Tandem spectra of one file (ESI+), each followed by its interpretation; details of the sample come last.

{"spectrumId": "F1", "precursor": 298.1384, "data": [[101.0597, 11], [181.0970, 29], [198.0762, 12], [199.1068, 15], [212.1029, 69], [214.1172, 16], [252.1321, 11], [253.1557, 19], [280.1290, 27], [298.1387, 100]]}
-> Precursor loses H2O to 280.1290, CH2O2 to 252.1321. Formula candidates: C13H20N3O5+ (score 0.83, explains 79%); C11H25NO6P+ (score 0.17, explains 75%). The first would be C13H19N3O5 as [M+H]+. Under C13H20N3O5+: peaks explained: 280.1290 C13H18N3O4+, 252.1321 C12H18N3O3+, 214.1172 C9H16N3O3+, 199.1068 C9H15N2O3+, 198.0762 C9H12NO4+, 181.0970 C9H13N2O2+, 101.0597 C5H9O2+. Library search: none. RT = 0.5 min

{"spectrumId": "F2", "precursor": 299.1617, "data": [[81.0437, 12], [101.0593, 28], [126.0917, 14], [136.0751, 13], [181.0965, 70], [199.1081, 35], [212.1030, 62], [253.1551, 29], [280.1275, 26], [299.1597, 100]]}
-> Precursor loses CH2O2 to 253.1551. Formula candidates: C14H23N2O5+ (score 0.12, explains 83%). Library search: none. RT = 0.5 min

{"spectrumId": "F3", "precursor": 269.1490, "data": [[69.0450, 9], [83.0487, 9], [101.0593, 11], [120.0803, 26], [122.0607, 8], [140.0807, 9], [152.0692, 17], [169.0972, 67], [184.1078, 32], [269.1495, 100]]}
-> Tentative composition C13H21N2O4+. This scan alone may not settle the call. RT = 0.5 min.
Annotated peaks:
69.0450: C3H5N2+
83.0487: C5H7O+ loss of C8H14N2O3
101.0593: C5H9O2+ loss of C8H12N2O2
120.0803: C8H10N+ loss of C5H11NO4
122.0607: C7H8NO+ loss of C6H13NO3
152.0692: C8H10NO2+ loss of C5H11NO2
169.0972: C8H13N2O2+ loss of C5H8O2
269.1495: C13H21N2O4+ (precursor)

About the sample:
Source: Homo sapiens
Mass spectrometer: maXis
This injection: extract: 90% ethanol, resuspended in 50% methanol; method: C18 RP-UHPLC, positive ESI, Bruker maXis Impact HD; material: feces (swab extract)
Data set: feeding study
